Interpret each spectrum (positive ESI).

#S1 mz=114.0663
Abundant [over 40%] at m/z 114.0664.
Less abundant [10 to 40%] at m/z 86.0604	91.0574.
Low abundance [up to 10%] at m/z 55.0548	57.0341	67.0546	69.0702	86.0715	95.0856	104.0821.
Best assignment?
C4H8N3O+; most likely C4H7N3O as [M+H]+. No structure assigned. Retention time: 0.1 min.

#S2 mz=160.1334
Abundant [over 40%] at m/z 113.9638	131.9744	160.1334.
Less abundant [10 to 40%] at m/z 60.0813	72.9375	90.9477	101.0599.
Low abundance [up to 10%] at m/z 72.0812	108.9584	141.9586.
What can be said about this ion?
Ion formula probably C8H18NO2+. Much of the strong signal is not assigned to this ion. Retention time: 0.3 min.

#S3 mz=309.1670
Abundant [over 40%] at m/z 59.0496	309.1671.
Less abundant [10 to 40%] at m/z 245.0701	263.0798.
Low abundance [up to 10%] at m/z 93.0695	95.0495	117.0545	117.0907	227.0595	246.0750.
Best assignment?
Ion formula probably C15H26NaO5+. The call may need more than this one scan. Confidence 0.60. Retention time: 2.1 min.
Fragment ions: m/z 309.1671 precursor | m/z 117.0907 C6H13O2+ | m/z 117.0545 C5H9O3+ | m/z 95.0495 C6H7O+ | m/z 93.0695 C7H9+ | m/z 59.0496 C3H7O+

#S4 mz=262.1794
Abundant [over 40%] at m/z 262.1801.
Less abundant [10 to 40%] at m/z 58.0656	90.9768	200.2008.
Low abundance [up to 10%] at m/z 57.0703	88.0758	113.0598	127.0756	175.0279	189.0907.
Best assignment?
The ion is C16H24NO2+. A better scan would help confirm this. Retention time: 2.1 min.

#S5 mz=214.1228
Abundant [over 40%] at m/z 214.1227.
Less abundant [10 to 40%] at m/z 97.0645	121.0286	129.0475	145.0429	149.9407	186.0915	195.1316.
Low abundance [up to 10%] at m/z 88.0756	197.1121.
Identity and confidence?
Ion formula probably C14H16NO+. The call may need more than this one scan. Retention time: 2.1 min.

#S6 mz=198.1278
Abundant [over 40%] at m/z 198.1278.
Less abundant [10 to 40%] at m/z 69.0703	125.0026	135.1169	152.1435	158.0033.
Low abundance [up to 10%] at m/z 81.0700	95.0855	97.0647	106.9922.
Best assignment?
Ion formula probably C14H16N+. The call may need more than this one scan. Retention time: 2.1 min.

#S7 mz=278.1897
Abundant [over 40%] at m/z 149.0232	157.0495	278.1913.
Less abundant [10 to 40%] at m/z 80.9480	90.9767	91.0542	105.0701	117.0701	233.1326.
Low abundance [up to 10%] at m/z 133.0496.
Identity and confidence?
The ion is C20H24N+. Confidence 0.95. Retention time: 2.2 min.
Fragment ions: m/z 278.1913 precursor | m/z 233.1326 C18H17+ | m/z 117.0701 C9H9+ | m/z 105.0701 C8H9+ | m/z 91.0542 C7H7+

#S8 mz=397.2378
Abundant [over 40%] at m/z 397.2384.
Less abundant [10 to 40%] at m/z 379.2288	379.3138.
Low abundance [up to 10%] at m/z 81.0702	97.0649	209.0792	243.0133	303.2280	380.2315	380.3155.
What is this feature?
Precursor loses H2O to 379.2288. Formula: undetermined. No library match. Retention time: 2.2 min.

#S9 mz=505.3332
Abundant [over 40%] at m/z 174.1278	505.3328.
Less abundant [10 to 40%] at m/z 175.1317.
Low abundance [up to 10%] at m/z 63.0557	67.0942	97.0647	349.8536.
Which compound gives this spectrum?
The ion is C24H50NaO9+. This ion alone may not settle the call. Much of the strong signal is not assigned to this ion. Retention time: 2.3 min.

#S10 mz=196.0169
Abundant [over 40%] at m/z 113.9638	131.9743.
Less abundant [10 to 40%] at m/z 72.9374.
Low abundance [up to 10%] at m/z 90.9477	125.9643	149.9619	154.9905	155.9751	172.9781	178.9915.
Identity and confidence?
Reads as inorganic or metal-containing ion. Confidence 0.80. Retention time: 2.4 min.

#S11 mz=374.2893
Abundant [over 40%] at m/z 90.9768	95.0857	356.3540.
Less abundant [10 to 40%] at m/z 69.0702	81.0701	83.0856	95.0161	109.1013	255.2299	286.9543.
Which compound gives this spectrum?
Formula: undetermined. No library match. Retention time: 2.4 min.

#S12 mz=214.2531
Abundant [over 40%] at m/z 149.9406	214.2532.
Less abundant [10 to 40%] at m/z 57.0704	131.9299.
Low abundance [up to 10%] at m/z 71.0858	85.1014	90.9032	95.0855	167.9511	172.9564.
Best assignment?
Ion formula probably C14H32N+. Retention time: 2.4 min.

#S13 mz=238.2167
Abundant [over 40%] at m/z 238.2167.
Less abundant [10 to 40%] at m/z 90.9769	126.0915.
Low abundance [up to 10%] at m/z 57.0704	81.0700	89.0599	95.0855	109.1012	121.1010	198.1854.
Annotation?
The ion is C15H28NO+. Confidence 0.97. Retention time: 2.5 min.
Fragment ions: m/z 238.2167 precursor | m/z 198.1854 C12H24NO+ | m/z 126.0915 C7H12NO+ | m/z 121.1010 C9H13+ | m/z 109.1012 C8H13+ | m/z 95.0855 C7H11+ | m/z 81.0700 C6H9+ | m/z 57.0704 C4H9+

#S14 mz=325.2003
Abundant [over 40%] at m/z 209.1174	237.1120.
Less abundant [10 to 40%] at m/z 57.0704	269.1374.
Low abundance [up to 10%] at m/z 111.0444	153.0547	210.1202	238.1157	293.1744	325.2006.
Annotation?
C18H29O5+; most likely C18H28O5 as [M+H]+. No structure assigned. Confidence 0.82. Retention time: 2.5 min.
Fragment ions: m/z 325.2006 precursor | m/z 269.1374 C14H21O5+ | m/z 237.1120 C13H17O4+ | m/z 209.1174 C12H17O3+ | m/z 153.0547 C8H9O3+ | m/z 57.0704 C4H9+

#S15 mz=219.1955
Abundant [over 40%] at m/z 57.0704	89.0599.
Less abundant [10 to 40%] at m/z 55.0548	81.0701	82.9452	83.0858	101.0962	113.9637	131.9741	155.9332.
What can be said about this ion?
[M+H]+ of C12H26O3; best candidate, uncertain: 1-[2-(2-butoxyethoxy)ethoxy]butane, CCCCOCCOCCOCCCC. Class: Organooxygen compounds. Confidence 0.68. Retention time: 2.5 min.
Ranked candidates for C12H26O3 [M+H]+: 1-[2-(2-butoxyethoxy)ethoxy]butane, CCCCOCCOCCOCCCC 0.68 | none of these 0.32
Fragment ions: m/z 101.0962 C6H13O+ | m/z 83.0858 C6H11+ | m/z 81.0701 C6H9+ | m/z 57.0704 C4H9+ | m/z 55.0548 C4H7+

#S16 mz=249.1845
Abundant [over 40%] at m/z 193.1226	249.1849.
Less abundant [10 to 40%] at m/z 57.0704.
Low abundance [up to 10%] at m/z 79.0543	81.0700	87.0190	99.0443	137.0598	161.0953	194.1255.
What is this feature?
Likely 3',5'-Bis(tert-butyl)-4'-hydroxyacetophenone, CC(=O)c1cc(C(C)(C)C)c(O)c(C(C)(C)C)c1 (C16H24O2, [M+H]+). Confidence 0.74. Retention time: 2.5 min.
Ranked candidates for C16H24O2 [M+H]+: 3',5'-Bis(tert-butyl)-4'-hydroxyacetophenone, CC(=O)c1cc(C(C)(C)C)c(O)c(C(C)(C)C)c1 0.74 | 1-(3,5-ditert-butyl-2-hydroxyphenyl)ethanone, CC(=O)c1cc(C(C)(C)C)cc(C(C)(C)C)c1O 0.03 | 7-tert-butyl-2,2,8-trimethyl-3,4-dihydrochromen-6-ol, Cc1c2c(cc(O)c1C(C)(C)C)CCC(C)(C)O2 0.03 | none of these 0.20
Fragment ions: m/z 249.1849 precursor | m/z 193.1226 C12H17O2+ | m/z 137.0598 C8H9O2+ | m/z 81.0700 C6H9+ | m/z 57.0704 C4H9+

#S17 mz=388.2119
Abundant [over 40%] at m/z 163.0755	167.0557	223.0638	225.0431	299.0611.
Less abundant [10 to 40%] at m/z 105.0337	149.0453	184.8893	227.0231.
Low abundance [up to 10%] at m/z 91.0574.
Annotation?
Reads as siloxane background ion. Confidence 0.95. Retention time: 2.6 min.

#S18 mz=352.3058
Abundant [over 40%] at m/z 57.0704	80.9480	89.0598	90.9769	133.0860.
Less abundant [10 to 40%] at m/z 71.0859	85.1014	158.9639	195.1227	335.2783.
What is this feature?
[M+NH4]+ of C18H38O5; a weak lead is 2-[2-[2-(2-decoxyethoxy)ethoxy]ethoxy]ethanol, CCCCCCCCCCOCCOCCOCCOCCO or something close to it. Class: Organooxygen compounds. Confidence 0.61. Retention time: 2.6 min.
Ranked candidates for C18H38O5 [M+NH4]+: 2-[2-[2-(2-decoxyethoxy)ethoxy]ethoxy]ethanol, CCCCCCCCCCOCCOCCOCCOCCO 0.61 | 2-[2-[2-[2-(8-methylnonoxy)ethoxy]ethoxy]ethoxy]ethanol, CC(C)CCCCCCCOCCOCCOCCOCCO 0.07 | none of these 0.32
Fragment ions: m/z 335.2783 C18H39O5+ | m/z 195.1227 C8H19O5+ | m/z 85.1014 C6H13+ | m/z 71.0859 C5H11+ | m/z 57.0704 C4H9+

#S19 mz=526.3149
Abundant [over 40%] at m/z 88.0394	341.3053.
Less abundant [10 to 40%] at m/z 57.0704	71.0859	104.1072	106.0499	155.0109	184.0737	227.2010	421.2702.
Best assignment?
Tentatively the lipid LPS 18:0 (C24H48NO9P, [M+H]+). Confidence 0.92. Retention time: 2.6 min.
Fragment ions: m/z 421.2702 C21H42O6P+ | m/z 341.3053 C21H41O3+ | m/z 227.2010 C14H27O2+ | m/z 184.0737 C5H15NO4P+ | m/z 155.0109 C3H8O5P+ | m/z 106.0499 C3H8NO3+ | m/z 104.1072 C5H14NO+ | m/z 88.0394 C3H6NO2+ | m/z 71.0859 C5H11+ | m/z 57.0704 C4H9+

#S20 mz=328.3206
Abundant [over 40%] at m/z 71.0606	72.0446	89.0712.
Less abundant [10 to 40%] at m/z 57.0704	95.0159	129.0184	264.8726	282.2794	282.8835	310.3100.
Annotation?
Ion formula probably C20H42NO2+. Much of the strong signal is not assigned to this ion. Retention time: 2.7 min.

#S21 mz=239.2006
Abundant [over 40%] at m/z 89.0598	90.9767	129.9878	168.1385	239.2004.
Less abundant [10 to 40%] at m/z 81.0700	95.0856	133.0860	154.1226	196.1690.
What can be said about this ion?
The ion is C15H27O2+. Retention time: 2.7 min.

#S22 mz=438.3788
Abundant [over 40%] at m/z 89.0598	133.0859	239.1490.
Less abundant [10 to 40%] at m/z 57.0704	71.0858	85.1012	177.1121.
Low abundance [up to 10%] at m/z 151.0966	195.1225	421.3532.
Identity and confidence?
C23H52NO6+; most likely C23H48O6 as [M+NH4]+. No structure assigned. Class: Organooxygen compounds. Confidence 0.88. Retention time: 2.7 min.
Ranked candidates for C23H48O6 [M+NH4]+: 2-[2-[2-[2-(2-tridecoxyethoxy)ethoxy]ethoxy]ethoxy]ethanol, CCCCCCCCCCCCCOCCOCCOCCOCCOCCO 0.13 | CCCCCCCCCCCC(C)OCCOCCOCCOCCOCCO (in silico) 0.08 | CCCCCCCC(CCCCC)OCCOCCOCCOCCOCCO 0.03 | none of these 0.76
Fragment ions: m/z 421.3532 C23H49O6+ | m/z 239.1490 C10H23O6+ | m/z 151.0966 C6H15O4+ | m/z 85.1012 C6H13+ | m/z 71.0858 C5H11+ | m/z 57.0704 C4H9+

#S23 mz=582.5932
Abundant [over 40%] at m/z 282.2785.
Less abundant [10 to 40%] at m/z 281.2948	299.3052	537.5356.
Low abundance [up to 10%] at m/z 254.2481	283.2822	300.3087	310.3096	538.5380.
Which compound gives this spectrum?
[M+NH4]+ of C36H72N2O2; a weak lead is N-[2-(hexadecanoylamino)ethyl]octadecanamide, CCCCCCCCCCCCCCCCCC(=O)NCCNC(=O)CCCCCCCCCCCCCCC or something close to it. Confidence 0.51. Retention time: 2.7 min.
Ranked candidates for C36H72N2O2 [M+NH4]+: N-[2-(hexadecanoylamino)ethyl]octadecanamide, CCCCCCCCCCCCCCCCCC(=O)NCCNC(=O)CCCCCCCCCCCCCCC 0.42 | none of these 0.58
Fragment ions: m/z 537.5356 C34H69N2O2+ | m/z 299.3052 C18H39N2O+ | m/z 282.2785 C18H36NO+ | m/z 281.2948 C18H37N2+

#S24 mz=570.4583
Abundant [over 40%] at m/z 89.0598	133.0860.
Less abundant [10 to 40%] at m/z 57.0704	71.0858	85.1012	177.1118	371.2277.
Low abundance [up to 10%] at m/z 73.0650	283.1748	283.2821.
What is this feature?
[M+NH4]+ of C29H60O9; a weak lead is CCCCCCCCCCCCCOCCOCCOCCOCCOCCOCCOCCOCCO or something close to it. Confidence 0.53. Retention time: 2.7 min.
Ranked candidates for C29H60O9 [M+NH4]+: CCCCCCCCCCCCCOCCOCCOCCOCCOCCOCCOCCOCCO 0.44 | CC(C)CCCCCCCCCCOCCOCCOCCOCCOCCOCCOCCOCCO 0.05 | CCCCCCCCCCCC(C)OCCOCCOCCOCCOCCOCCOCCOCCO 0.04 | none of these 0.47
Fragment ions: m/z 371.2277 C16H35O9+ | m/z 177.1118 C8H17O4+ | m/z 133.0860 C6H13O3+ | m/z 89.0598 C4H9O2+ | m/z 85.1012 C6H13+ | m/z 71.0858 C5H11+ | m/z 57.0704 C4H9+

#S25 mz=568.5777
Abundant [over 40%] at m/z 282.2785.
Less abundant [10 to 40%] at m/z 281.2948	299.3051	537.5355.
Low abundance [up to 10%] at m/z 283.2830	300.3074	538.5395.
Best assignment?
C35H74N3O2+; most likely C35H70N2O2 as [M+NH4]+. No structure assigned. Confidence 0.72. Retention time: 2.8 min.
Ranked candidates for C35H70N2O2 [M+NH4]+: N-[2-(hexadecanoylamino)ethyl]heptadecanamide, CCCCCCCCCCCCCCCCC(=O)NCCNC(=O)CCCCCCCCCCCCCCC 0.36 | none of these 0.64
Fragment ions: m/z 537.5355 C34H69N2O2+ | m/z 299.3051 C18H39N2O+ | m/z 282.2785 C18H36NO+ | m/z 281.2948 C18H37N2+

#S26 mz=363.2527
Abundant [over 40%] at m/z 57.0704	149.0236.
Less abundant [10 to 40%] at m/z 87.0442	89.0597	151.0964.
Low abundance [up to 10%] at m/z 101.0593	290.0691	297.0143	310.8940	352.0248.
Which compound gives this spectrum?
[M+H]+ of C22H34O4; a weak lead is Diheptyl phthalate, CCCCCCCOC(=O)c1ccccc1C(=O)OCCCCCCC or something close to it. Class: Benzene and substituted derivatives. Confidence 0.62. Retention time: 2.9 min.
Ranked candidates for C22H34O4 [M+H]+: Diisoheptyl phthalate, CC(C)CCCCOC(=O)c1ccccc1C(=O)OCCCCC(C)C 0.30 | Diheptyl phthalate, CCCCCCCOC(=O)c1ccccc1C(=O)OCCCCCCC 0.13 | bis(4,4-dimethylpentyl) benzene-1,2-dicarboxylate, CC(C)(C)CCCOC(=O)c1ccccc1C(=O)OCCCC(C)(C)C 0.08 | bis(2-ethylpentyl) benzene-1,2-dicarboxylate, CCCC(CC)COC(=O)c1ccccc1C(=O)OCC(CC)CCC 0.05 | bis(4-methylhexyl) benzene-1,2-dicarboxylate, CCC(C)CCCOC(=O)c1ccccc1C(=O)OCCCC(C)CC 0.05 | none of these 0.39
Fragment ions: m/z 151.0964 C6H15O4+ | m/z 149.0236 C8H5O3+ | m/z 101.0593 C5H9O2+ | m/z 87.0442 C4H7O2+ | m/z 57.0704 C4H9+

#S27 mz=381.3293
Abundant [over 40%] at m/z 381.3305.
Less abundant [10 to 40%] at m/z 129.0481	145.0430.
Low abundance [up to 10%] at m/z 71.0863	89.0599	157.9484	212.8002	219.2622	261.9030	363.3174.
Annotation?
Formula: undetermined. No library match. Retention time: 3.0 min.

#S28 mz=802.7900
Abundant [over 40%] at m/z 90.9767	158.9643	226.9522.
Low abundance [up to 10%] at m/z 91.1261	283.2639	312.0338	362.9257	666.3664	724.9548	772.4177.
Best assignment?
Reads as salt cluster ion (C9H13O20Cl2Na11K+). Confidence 0.70. Retention time: 3.2 min.

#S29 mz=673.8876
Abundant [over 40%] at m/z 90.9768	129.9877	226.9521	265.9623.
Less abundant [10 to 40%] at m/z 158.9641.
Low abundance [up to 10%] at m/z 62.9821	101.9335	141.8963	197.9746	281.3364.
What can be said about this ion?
Reads as inorganic or metal-containing ion. Confidence 0.80. Retention time: 3.3 min.

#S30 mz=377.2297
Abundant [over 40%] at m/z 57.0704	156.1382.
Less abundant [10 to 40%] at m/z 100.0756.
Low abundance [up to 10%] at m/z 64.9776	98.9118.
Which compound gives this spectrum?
Ion formula probably C20H34NaO5+. This ion alone may not settle the call. Confidence 0.63. Retention time: 3.4 min.
Fragment ions: m/z 57.0704 C4H9+

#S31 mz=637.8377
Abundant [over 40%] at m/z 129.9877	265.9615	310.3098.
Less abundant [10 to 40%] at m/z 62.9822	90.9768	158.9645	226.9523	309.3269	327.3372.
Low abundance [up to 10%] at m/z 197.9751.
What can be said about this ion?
Reads as inorganic or metal-containing ion. Confidence 0.80. Retention time: 3.5 min.

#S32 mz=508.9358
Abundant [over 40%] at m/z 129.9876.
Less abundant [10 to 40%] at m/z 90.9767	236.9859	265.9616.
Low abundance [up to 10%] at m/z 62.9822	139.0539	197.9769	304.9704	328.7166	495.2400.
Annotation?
Reads as inorganic or metal-containing ion. Confidence 0.80. Retention time: 3.6 min.

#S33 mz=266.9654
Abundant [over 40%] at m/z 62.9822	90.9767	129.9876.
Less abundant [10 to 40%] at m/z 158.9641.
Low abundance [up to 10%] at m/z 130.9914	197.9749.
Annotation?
Reads as inorganic or metal-containing ion. Confidence 0.80. Retention time: 3.6 min.

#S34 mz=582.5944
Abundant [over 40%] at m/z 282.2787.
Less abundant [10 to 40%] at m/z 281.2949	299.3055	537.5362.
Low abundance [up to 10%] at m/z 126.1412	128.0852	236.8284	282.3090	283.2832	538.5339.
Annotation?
[M+NH4]+ of C36H72N2O2; a weak lead is N-[2-(hexadecanoylamino)ethyl]octadecanamide, CCCCCCCCCCCCCCCCCC(=O)NCCNC(=O)CCCCCCCCCCCCCCC or something close to it. Confidence 0.51. Retention time: 3.8 min.
Ranked candidates for C36H72N2O2 [M+NH4]+: N-[2-(hexadecanoylamino)ethyl]octadecanamide, CCCCCCCCCCCCCCCCCC(=O)NCCNC(=O)CCCCCCCCCCCCCCC 0.41 | none of these 0.59
Fragment ions: m/z 538.5339 C33H68N3O2+ | m/z 537.5362 C34H69N2O2+ | m/z 299.3055 C18H39N2O+ | m/z 282.2787 C18H36NO+ | m/z 281.2949 C18H37N2+
